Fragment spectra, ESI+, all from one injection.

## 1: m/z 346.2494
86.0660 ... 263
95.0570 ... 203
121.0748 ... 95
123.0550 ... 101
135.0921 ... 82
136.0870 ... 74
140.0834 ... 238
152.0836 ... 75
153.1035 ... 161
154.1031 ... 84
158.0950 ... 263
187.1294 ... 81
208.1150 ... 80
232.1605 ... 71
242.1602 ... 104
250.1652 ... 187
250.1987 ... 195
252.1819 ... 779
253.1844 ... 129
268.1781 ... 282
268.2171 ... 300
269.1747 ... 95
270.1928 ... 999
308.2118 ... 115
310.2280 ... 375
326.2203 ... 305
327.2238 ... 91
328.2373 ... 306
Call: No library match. No confident formula. Neutral losses: H2O to 328.2373, 2 H2O to 310.2280. Small ions: 136.0870 C7H10N3+, 135.0921 C8H11N2+, 123.0550 C6H7N2O+. tR 2.9 min.

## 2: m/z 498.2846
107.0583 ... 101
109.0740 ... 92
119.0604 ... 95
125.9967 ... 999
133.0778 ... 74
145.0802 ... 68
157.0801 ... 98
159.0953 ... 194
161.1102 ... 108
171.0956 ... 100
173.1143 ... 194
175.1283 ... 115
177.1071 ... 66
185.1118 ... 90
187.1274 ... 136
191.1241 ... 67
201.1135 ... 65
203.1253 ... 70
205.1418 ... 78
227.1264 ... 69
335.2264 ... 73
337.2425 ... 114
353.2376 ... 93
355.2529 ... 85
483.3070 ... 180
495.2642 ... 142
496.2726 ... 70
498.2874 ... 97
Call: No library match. No confident formula. Small ions: 119.0604 C7H7N2+. tR 3.7 min.

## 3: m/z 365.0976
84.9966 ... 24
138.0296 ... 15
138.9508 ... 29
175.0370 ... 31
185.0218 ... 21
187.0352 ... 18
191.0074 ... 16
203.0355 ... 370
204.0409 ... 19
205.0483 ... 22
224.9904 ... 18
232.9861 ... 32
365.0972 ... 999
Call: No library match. No confident formula. tR 0.3 min.

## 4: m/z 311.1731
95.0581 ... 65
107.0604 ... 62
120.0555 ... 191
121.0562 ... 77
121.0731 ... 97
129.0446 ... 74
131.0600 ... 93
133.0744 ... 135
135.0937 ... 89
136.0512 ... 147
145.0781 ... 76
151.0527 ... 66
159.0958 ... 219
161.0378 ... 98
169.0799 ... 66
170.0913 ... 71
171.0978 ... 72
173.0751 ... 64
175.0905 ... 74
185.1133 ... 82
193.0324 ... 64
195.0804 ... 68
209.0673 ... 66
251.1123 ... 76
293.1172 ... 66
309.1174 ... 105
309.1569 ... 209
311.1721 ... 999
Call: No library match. No confident formula. Small ions: 131.0600 C8H7N2+, 129.0446 C8H5N2+, 120.0555 C6H6N3+, 107.0604 C6H7N2+. tR 2.9 min.

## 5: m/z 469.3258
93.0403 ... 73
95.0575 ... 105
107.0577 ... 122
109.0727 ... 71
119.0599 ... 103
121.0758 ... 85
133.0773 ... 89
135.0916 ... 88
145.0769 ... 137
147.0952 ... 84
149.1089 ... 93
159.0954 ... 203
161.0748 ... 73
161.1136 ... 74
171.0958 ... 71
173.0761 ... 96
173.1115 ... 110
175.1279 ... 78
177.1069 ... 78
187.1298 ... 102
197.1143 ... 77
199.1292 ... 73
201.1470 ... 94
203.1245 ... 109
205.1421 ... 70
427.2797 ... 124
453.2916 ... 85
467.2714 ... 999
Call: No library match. No confident formula. Small ions: 135.0916 C8H11N2+, 121.0758 C7H9N2+. tR 4.1 min.

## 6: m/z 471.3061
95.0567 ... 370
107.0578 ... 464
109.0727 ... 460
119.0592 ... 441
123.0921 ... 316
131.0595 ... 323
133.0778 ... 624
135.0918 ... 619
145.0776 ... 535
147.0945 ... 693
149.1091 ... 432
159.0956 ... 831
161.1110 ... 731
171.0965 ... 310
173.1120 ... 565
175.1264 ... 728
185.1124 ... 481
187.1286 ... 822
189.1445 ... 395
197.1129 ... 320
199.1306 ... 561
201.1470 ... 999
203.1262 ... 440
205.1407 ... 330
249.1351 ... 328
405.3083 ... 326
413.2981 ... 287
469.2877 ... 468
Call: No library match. No confident formula. Small ions: 135.0918 C8H11N2+, 123.0921 C7H11N2+. tR 4.2 min.

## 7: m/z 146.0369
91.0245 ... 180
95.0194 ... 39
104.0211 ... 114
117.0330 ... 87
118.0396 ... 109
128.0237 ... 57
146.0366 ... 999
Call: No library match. No confident formula. Small ions: 117.0330 C8H5O+. tR 1.3 min.

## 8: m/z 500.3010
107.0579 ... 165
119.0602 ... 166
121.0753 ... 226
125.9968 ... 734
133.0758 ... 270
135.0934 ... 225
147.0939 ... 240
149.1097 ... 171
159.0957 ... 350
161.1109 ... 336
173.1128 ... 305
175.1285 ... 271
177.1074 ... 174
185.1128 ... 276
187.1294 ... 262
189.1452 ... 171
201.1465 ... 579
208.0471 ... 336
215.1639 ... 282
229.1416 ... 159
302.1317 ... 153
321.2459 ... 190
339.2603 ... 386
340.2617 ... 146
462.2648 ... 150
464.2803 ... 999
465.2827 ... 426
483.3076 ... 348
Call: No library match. No confident formula. Small ions: 133.0758 C8H9N2+, 119.0602 C7H7N2+. tR 3.9 min.

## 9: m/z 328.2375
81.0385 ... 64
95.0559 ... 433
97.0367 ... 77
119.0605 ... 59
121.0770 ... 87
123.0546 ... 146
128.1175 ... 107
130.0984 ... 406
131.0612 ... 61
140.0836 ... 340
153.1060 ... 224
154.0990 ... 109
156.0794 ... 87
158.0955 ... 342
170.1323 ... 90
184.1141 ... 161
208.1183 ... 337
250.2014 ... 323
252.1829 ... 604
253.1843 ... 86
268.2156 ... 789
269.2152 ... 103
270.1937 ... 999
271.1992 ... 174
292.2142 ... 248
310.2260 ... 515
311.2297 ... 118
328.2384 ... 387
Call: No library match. No confident formula. Neutral losses: H2O to 310.2260, C2H4O2 to 268.2156. Small ions: 119.0605 C7H7N2+. tR 3.3 min.

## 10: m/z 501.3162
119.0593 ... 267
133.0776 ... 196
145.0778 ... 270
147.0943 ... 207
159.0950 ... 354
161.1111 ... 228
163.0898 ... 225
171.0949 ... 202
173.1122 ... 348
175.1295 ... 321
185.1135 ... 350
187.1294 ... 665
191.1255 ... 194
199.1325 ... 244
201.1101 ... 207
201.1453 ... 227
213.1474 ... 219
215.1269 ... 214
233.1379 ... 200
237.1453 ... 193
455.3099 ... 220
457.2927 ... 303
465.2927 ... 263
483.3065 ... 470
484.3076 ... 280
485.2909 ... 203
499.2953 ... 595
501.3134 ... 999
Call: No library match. No confident formula. Neutral losses: CH2O2 to 455.3099. tR 3.9 min.

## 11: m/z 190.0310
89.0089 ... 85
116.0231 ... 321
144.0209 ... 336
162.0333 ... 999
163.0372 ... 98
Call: Likely calcium adduct ion: CaC6H13NOCl+. Confidence 0.62. tR 1.4 min.

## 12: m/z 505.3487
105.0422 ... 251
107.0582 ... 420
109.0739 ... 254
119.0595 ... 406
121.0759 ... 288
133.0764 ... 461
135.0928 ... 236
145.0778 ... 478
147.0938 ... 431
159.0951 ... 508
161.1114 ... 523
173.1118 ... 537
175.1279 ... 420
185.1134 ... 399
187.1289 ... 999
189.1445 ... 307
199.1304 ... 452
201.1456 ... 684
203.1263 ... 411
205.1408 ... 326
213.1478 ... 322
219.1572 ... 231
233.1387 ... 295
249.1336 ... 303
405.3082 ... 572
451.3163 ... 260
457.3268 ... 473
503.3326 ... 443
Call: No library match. No confident formula. Neutral losses: 3 H2O to 451.3163. Small ions: 133.0764 C8H9N2+, 121.0759 C7H9N2+. tR 4.2 min.

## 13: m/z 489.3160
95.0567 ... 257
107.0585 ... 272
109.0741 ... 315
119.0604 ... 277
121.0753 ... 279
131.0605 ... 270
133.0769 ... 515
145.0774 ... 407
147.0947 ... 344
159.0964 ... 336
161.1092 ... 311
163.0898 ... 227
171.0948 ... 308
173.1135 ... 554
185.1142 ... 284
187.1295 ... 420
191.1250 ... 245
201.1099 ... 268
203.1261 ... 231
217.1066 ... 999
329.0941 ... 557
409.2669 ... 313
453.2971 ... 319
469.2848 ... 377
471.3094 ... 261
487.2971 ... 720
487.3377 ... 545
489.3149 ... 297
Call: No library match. No confident formula. Small ions: 131.0605 C8H7N2+, 119.0604 C7H7N2+. tR 3.7 min.

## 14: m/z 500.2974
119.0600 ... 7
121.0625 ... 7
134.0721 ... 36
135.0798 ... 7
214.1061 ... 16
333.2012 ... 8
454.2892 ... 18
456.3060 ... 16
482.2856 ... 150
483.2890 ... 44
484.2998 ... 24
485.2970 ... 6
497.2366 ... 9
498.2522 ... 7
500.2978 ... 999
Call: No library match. No confident formula. Neutral losses: H2O to 482.2856, CO2 to 456.3060. tR 3.0 min.

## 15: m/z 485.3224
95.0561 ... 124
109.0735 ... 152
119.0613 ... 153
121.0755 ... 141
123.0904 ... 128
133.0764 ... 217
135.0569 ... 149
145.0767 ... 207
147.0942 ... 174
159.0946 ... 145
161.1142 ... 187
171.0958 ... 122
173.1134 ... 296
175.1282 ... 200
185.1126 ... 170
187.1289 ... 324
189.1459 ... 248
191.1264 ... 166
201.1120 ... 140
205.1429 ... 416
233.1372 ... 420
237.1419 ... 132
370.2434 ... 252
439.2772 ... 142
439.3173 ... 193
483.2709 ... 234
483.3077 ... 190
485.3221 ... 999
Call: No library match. No confident formula. Small ions: 133.0764 C8H9N2+, 121.0755 C7H9N2+. tR 4.3 min.

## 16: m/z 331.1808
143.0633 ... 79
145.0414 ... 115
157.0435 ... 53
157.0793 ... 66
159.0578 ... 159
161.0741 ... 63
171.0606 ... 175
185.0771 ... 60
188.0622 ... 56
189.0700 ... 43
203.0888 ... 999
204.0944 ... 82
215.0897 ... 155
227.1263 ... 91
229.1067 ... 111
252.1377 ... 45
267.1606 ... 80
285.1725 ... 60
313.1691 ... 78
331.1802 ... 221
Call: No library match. Ranked ion formulas (unconfirmed): C14H27N4O3S+ (45% of fragment height). tR 4.0 min.

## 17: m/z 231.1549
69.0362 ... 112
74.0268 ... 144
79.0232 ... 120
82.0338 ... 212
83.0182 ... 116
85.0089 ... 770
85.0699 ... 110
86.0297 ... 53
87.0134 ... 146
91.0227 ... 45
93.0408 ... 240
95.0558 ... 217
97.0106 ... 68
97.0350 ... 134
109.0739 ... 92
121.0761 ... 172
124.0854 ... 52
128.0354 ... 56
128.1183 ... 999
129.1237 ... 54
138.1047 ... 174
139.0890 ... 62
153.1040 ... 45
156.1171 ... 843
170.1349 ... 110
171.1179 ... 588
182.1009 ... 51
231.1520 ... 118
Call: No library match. No confident formula. Small ions: 128.1183 C6H14N3+. tR 3.3 min.

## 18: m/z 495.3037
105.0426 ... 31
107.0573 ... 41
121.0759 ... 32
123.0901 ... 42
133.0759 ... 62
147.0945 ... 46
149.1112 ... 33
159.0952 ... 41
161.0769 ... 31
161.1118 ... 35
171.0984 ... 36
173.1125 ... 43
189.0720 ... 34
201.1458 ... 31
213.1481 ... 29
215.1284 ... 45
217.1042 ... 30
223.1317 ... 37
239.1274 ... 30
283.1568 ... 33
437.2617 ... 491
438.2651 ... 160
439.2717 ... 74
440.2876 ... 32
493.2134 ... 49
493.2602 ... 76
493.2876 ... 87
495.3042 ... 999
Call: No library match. No confident formula. Small ions: 133.0759 C8H9N2+, 121.0759 C7H9N2+. tR 4.2 min.

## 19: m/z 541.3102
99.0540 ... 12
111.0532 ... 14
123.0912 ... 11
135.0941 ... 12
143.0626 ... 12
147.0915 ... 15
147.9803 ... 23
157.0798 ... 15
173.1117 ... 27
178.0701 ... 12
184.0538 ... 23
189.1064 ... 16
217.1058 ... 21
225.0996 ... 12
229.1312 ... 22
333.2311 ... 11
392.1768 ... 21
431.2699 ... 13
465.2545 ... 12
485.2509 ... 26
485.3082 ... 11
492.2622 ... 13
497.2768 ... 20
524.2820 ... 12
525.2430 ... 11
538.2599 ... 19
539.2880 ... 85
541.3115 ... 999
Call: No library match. No confident formula. Neutral losses: NH3 to 524.2820. Small ions: 147.0915 C9H11N2+, 123.0912 C7H11N2+. tR 3.6 min.

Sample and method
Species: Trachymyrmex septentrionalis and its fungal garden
MS platform: impact HD
Study design: Extracts of Trachymyrmex septentrionalis fungus gardens were collected on sampling trips in New Jersey (2017) and North Carolina (2019) and profiled by LC-MS/MS. The design is observational, comparing sampling region and garden chamber, with blanks, QC and standards included.
Extract: dichloromethane:methanol 2:1
Latitude and longitude as deposited: 39.71 N, 74.56 W
Material: fungus garden
Title: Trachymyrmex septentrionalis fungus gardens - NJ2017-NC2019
Keywords: Trachymyrmex septentrionalis, Fungus garden, Fungus-growing ants
